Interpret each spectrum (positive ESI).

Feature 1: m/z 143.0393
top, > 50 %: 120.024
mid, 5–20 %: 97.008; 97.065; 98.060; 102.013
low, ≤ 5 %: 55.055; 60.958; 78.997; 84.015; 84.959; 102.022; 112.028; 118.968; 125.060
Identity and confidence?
Fragments with one fitting formula: 98.060 C5H8NO+, 97.065 C6H9O+. It comes off at 2.1 min.

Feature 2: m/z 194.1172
top, > 50 %: 194.117 [C11H16NO2+ (precursor)]
high, 20–50 %: 135.044 [C8H7O2+]
mid, 5–20 %: 58.065 [C3H8N+]; 164.984
low, ≤ 5 %: 107.960; 108.961; 109.958; 111.968; 112.991; 129.979; 131.002; 149.012; 152.951; 165.987
Identity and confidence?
Ion formula probably C11H16NO2+. Confidence 0.64. It comes off at 2.1 min.
Chance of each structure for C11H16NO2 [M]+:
  0.30 (4-carboxyphenyl)methyl-trimethylazanium, C[N+](C)(C)Cc1ccc(C(=O)O)cc1
  0.20 (3-carboxyphenyl)methyl-trimethylazanium, C[N+](C)(C)Cc1cccc(C(=O)O)c1
  0.50 other

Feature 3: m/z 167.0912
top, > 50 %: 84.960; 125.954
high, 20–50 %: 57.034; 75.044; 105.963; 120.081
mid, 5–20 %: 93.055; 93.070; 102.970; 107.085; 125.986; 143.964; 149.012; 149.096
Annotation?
Fragments with one fitting formula: 93.055 C3H9O3+, 75.044 C3H7O2+. It comes off at 2.1 min.

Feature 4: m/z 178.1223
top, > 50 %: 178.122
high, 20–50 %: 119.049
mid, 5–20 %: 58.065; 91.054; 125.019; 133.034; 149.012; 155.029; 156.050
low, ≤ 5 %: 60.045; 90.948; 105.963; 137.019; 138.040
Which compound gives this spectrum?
Ion formula probably C11H16NO+. It comes off at 2.1 min.

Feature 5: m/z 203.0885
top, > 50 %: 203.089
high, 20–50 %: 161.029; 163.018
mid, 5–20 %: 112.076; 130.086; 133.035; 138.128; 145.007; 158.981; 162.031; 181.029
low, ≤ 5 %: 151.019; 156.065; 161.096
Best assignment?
Ion formula probably C7H16NaO5+. Another ion of the same compound would help confirm this. Much of the strong signal is not assigned to this ion. It comes off at 2.1 min.

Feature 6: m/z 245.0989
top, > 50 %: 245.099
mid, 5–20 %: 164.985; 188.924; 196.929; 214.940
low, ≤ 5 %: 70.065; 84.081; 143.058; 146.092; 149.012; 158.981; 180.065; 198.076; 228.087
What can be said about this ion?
Fragments with one fitting formula: 146.092 C5H12N3O2+. It comes off at 2.1 min.

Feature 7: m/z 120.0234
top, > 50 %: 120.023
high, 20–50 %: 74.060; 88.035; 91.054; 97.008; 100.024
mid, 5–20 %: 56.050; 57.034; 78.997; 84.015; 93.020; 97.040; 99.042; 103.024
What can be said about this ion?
Fragments with one fitting formula: 57.034 C3H5O+, 56.050 C3H6N+. It comes off at 2.1 min.

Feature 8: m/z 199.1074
top, > 50 %: 163.087 [C9H11N2O+]; 181.097 [C9H13N2O2+]; 199.108 [C9H15N2O3+ (precursor)]
high, 20–50 %: 74.096 [C4H12N+]; 125.002; 158.002
mid, 5–20 %: 100.076 [C5H10NO+]; 106.992; 128.951; 133.076 [C8H9N2+]; 135.092 [C8H11N2+]; 146.962; 151.087 [C8H11N2O+]; 176.014
Best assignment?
Ion C9H15N2O3+, likely [M+H]+ of C9H14N2O3; structure open. Confidence 0.75. It comes off at 2.2 min.
Chance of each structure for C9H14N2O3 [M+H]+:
  0.29 2-Methyl-3-(2',3',4'-trihydroxybutyl)pyrazine, Cc1nccnc1CC(O)C(O)CO
  0.04 OCCc1cnc(CCO)c(CO)n1 (in silico)
  0.67 other

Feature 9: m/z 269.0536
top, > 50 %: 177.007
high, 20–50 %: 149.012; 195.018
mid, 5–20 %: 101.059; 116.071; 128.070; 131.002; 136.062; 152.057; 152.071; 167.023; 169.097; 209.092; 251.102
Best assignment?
Likely metal adduct ion. This scan alone may not settle the call. Confidence 0.75. It comes off at 2.2 min.

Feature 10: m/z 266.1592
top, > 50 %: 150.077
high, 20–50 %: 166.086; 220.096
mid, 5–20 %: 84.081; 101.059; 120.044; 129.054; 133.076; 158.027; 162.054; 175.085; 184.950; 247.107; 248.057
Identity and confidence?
Fragments with one fitting formula: 150.077 C6H8N5+, 101.059 C5H9O2+, 84.081 C5H10N+. It comes off at 2.2 min.

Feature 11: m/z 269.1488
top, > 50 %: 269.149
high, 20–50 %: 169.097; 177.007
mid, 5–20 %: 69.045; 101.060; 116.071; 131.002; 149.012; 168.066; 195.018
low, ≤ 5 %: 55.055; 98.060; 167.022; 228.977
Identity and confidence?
Ion formula probably C13H21N2O4+. The call may need more than this one scan. It comes off at 2.3 min.

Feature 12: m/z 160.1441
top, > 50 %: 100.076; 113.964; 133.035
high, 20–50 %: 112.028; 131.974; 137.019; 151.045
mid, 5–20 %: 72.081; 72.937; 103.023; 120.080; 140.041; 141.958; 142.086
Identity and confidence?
Fragments with one fitting formula: 100.076 C5H10NO+, 72.081 C4H10N+. It comes off at 2.3 min.

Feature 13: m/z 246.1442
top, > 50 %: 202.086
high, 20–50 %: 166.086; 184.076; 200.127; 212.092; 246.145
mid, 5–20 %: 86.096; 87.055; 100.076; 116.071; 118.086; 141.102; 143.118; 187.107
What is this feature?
The ion is C10H20N3O4+. This scan alone may not settle the call. It comes off at 2.3 min.

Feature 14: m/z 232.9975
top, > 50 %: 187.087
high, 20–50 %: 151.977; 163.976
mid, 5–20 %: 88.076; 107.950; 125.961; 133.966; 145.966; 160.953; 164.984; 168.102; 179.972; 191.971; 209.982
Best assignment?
Likely inorganic or metal-containing ion. Confidence 0.80. It comes off at 2.3 min.

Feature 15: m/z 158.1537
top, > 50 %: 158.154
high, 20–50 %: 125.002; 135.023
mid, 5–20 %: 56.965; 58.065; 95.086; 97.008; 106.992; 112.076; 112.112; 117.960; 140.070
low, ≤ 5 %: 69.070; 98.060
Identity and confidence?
Ion formula probably C9H20NO+. This scan alone may not settle the call. It comes off at 2.3 min.

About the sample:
Sample origin: Equus quagga boehmi
MS platform: Q Exactive
Sample: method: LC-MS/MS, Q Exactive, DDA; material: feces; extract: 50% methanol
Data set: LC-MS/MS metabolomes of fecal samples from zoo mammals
Tags: Feces
